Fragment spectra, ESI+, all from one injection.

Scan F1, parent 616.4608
71.0853 14 C5H11+
82.9431 13
85.0995 62
87.0439 18 C4H7O2+
89.0601 84 C4H9O2+
100.1202 21
133.0858 100 C6H13O3+
141.1630 12 C10H21+
161.1148 17
177.1109 29 C8H17O4+
206.1417 17
221.1390 15 C10H21O5+
363.1920 9
559.2803 12
593.3481 14
599.4321 22
600.4343 26 C29H62NO11+ (loss of CH4)
616.4516 27
-> Tentative composition C30H66NO11+. Retention time: 19.8 min.

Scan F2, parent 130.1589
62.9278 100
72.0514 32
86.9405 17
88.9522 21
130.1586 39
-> Tentative composition C8H20N+. Some main peaks are unassigned, so the spectrum may be mixed. Retention time: 19.8 min.

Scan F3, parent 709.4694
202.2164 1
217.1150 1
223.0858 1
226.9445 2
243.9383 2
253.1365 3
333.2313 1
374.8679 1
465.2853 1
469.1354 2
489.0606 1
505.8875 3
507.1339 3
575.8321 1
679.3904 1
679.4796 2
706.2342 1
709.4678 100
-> Tentative composition C34H70NaO13+. This ion alone may not settle the call. Retention time: 19.8 min.

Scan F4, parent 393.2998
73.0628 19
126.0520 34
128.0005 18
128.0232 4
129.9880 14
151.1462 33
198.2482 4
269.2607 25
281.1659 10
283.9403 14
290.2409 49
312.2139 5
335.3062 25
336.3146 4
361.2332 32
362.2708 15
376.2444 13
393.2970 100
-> Tentative composition C24H41O4+. A better scan would help confirm this. Some main peaks are unassigned, so the spectrum may be mixed. Retention time: 19.8 min.

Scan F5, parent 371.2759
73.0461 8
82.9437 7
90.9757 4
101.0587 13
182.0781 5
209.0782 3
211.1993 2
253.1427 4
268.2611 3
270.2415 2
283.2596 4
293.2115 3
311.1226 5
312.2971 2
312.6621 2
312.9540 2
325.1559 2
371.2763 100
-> Tentative composition C19H40NaO5+. This ion alone may not settle the call. Retention time: 19.8 min.

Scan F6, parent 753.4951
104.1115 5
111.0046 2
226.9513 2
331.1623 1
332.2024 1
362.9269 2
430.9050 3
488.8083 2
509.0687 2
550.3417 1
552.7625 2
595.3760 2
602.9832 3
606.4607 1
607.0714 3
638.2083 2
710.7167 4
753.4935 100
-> Tentative composition C36H74NaO14+. This ion alone may not settle the call. Retention time: 19.8 min.

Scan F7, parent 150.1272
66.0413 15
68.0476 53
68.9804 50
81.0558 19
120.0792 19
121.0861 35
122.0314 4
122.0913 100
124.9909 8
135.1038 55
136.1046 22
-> Tentative composition C10H16N+. Some main peaks are unassigned, so the spectrum may be mixed. Retention time: 19.9 min.

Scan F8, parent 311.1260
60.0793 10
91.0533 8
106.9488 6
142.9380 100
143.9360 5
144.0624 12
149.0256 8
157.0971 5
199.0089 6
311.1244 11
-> Formula: undetermined. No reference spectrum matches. Retention time: 19.9 min.

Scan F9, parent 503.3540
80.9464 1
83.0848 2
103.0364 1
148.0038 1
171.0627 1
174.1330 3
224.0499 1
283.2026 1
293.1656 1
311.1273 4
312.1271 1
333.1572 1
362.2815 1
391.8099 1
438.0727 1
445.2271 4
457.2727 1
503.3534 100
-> Ion formula C25H52NaO8+; adduct and structure open. This ion alone may not settle the call. Retention time: 19.9 min.

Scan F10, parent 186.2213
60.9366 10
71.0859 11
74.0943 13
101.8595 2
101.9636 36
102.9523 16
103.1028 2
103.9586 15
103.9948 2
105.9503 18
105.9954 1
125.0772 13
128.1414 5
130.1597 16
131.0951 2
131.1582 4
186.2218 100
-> Tentative composition C12H28N+. Retention time: 20.0 min.

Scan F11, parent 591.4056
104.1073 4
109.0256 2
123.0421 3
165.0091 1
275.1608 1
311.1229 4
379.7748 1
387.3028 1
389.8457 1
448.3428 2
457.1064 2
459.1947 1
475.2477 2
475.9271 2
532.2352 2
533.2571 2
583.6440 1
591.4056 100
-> Tentative composition C29H60NaO10+. This ion alone may not settle the call. Retention time: 20.0 min.

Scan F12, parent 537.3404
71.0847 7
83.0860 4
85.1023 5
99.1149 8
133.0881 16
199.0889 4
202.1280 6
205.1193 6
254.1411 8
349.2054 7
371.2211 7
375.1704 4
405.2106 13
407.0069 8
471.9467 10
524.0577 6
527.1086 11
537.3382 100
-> Tentative composition C30H49O8+. A better scan would help confirm this. Retention time: 20.0 min.

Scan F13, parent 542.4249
85.1003 69 C6H13+
89.0595 66 C4H9O2+
90.9770 15
97.1002 18 C7H13+
99.1163 26 C7H15+
104.1070 35
133.0846 100
155.1801 28 C11H23+
177.1093 26
243.2308 25 C15H31O2+
301.1422 13
311.1254 16
371.2263 35 C16H35O9+
383.3147 13
525.3972 61 C27H57O9+ (loss of NH3)
526.3981 37
527.4042 13
542.4316 25 C27H60NO9+ precursor
-> Ion formula C27H60NO9+; adduct and structure open. Likely class: Organooxygen compounds. Retention time: 20.0 min.

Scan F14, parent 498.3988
71.0857 37 C5H11+
85.1006 42 C6H13+
89.0597 100 C4H9O2+
90.0618 13
133.0851 75 C6H13O3+
158.9662 7
175.0979 6
177.1124 20 C8H17O4+
196.1248 6
226.9527 19
239.1516 15 C13H21NO3+•
243.2312 10 C15H31O2+
243.8111 6
257.0693 6
327.2008 16 C14H31O8+
481.3735 43 C25H53O8+ (loss of NH3)
482.3740 8
498.4029 12 C25H56NO8+ precursor
-> Tentatively CCCCCCCCCCCOCCOCCOCCOCCOCCOCCOCCO or a related isomer (C25H52O8, [M+NH4]+). Likely class: Organooxygen compounds. Retention time: 20.0 min.
Chance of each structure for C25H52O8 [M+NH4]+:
CCCCCCCCCCCOCCOCCOCCOCCOCCOCCOCCO: 52%
none of these: 48%

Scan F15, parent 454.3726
62.9823 9
71.0859 38 C5H11+
83.0858 10 C6H11+
85.1009 86 C6H13+
89.0597 100 C4H9O2+
99.1161 23 C7H15+
113.1312 9
117.0912 10 C6H13O2+
123.0429 12 C7H7O2+
133.0858 30 C6H13O3+
134.0880 14
155.1804 8
175.1471 10 C13H19+
177.1130 14
283.1738 16 C12H27O7+
437.1999 9
437.3466 21 C23H49O7+ (loss of NH3)
454.3720 10 C23H52NO7+ precursor
-> Likely formula C23H48O7 ([M+NH4]+, ion C23H52NO7+). Likely class: Organooxygen compounds. Retention time: 20.1 min.
Chance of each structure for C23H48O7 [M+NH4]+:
CCCCCCCCCCCOCCOCCOCCOCCOCCOCCO: 38%
CCCCCCCCCCCCOCC(O)COCCOCCOCCOCCO: 8%
none of these: 54%

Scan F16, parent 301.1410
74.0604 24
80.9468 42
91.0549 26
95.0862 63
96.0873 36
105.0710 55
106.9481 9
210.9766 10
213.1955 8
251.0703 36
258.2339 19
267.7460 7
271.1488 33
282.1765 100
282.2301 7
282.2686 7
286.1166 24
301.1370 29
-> Formula: undetermined. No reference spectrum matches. Retention time: 20.1 min.

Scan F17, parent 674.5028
71.0852 16 C5H11+
83.0861 13 C6H11+
89.0595 86 C4H9O2+
117.0911 27 C6H13O2+
133.0852 58 C6H13O3+
134.0883 9
177.1106 20
221.1366 14
243.2294 12
287.2573 10 C17H35O3+
309.1878 11
331.1295 7
493.0976 7
503.3042 15 C22H47O12+
657.4774 58 C33H69O12+ (loss of NH3)
658.4800 21
659.4784 14
674.5039 100 C33H72NO12+ precursor
-> Likely formula C33H68O12 ([M+NH4]+, ion C33H72NO12+). Likely class: Organooxygen compounds. Retention time: 20.1 min.
Chance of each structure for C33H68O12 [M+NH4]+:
CCCCCCCCCCCOCCOCCOCCOCCOCCOCCOCCOCCOCCOCCOCCO: 38%
CCCCCCOCCOCCOCCOCCOCCOCCOCCOCCOCCOCCOCCOCCCCC: 9%
none of these: 53%

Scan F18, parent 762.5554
71.0855 19 C5H11+
85.1012 32 C6H13+
89.0593 54 C4H9O2+
99.1167 5 C7H15+
133.0871 21
177.1116 13 C8H17O4+
243.2311 8 C15H31O2+
287.2538 4
310.1957 4
416.2816 5
424.8968 4
530.3201 5
531.3530 5
625.3395 4
694.4408 6
745.5288 14 C37H77O14+ (loss of NH3)
746.5373 25
762.5585 100 C37H80NO14+ precursor
-> Tentatively CCCCCCCCCCCOCCOCCOCCOCCOCCOCCOCCOCCOCCOCCOCCOCCOCCO or a related isomer (C37H76O14, [M+NH4]+). Retention time: 20.2 min.
Chance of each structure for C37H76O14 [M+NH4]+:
CCCCCCCCCCCOCCOCCOCCOCCOCCOCCOCCOCCOCCOCCOCCOCCOCCO: 51%
none of these: 49%

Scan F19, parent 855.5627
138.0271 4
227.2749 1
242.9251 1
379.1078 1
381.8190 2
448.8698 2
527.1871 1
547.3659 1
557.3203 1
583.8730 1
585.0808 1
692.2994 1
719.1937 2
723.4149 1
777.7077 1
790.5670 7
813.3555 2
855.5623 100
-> Tentative composition C41H84NaO16+. This ion alone may not settle the call. Retention time: 20.2 min.

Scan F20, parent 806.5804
71.0857 10 C5H11+
85.1012 22 C6H13+
86.1000 6
87.0420 8
89.0601 33 C4H9O2+
133.0857 20 C6H13O3+
161.1138 5
177.1117 7 C8H17O4+
184.0690 6
243.2305 9 C15H31O2+
265.1660 6 C15H23NO3+•
267.0558 9
294.9384 7
604.5327 7
749.5046 7
789.5548 10 C39H81O15+ (loss of NH3)
790.5502 7 C38H80NO15+ (loss of CH4)
806.5791 100 C39H84NO15+ precursor
-> Tentative composition C39H84NO15+. Retention time: 20.2 min.

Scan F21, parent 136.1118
77.0371 21
79.0531 5
81.0712 2
93.0696 11 C7H9+ (loss of C2H5N)
109.1380 3
120.0486 4
120.0817 4
121.0881 50 C8H11N+•
136.1113 100 C9H14N+ precursor
-> Ion formula C9H14N+; adduct and structure open. A better scan would help confirm this. Retention time: 20.2 min.

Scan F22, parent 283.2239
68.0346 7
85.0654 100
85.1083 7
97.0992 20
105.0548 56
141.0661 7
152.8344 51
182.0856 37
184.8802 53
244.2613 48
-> Formula: undetermined. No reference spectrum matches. Retention time: 20.2 min.

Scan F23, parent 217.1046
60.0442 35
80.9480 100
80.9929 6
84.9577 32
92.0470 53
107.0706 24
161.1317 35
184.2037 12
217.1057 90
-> Formula: undetermined. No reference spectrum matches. Retention time: 20.2 min.

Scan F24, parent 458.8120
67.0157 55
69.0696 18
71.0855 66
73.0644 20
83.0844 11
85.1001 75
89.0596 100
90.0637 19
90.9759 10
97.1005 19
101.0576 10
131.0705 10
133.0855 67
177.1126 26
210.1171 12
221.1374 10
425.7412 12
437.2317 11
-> Formula: undetermined. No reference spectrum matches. Retention time: 20.3 min.

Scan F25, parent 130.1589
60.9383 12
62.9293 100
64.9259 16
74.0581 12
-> Ion formula C8H20N+; adduct and structure open. Some main peaks are unassigned, so the spectrum may be mixed. Retention time: 20.3 min.

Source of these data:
Species: Homo sapiens
MS platform: 6540 Q-TOF LC/MS
Preparation in this study: Intracellular metabolites extracted with cold acetonitrile/water and methanol:ACN:water; HSS T3 C18 reversed-phase UPLC, Agilent 6540 Q-TOF, positive mode, data-dependent MS/MS.
Treatment: IL-12/IL-18 cytokines
Material: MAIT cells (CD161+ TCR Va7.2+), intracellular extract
Time: 16 h
Title: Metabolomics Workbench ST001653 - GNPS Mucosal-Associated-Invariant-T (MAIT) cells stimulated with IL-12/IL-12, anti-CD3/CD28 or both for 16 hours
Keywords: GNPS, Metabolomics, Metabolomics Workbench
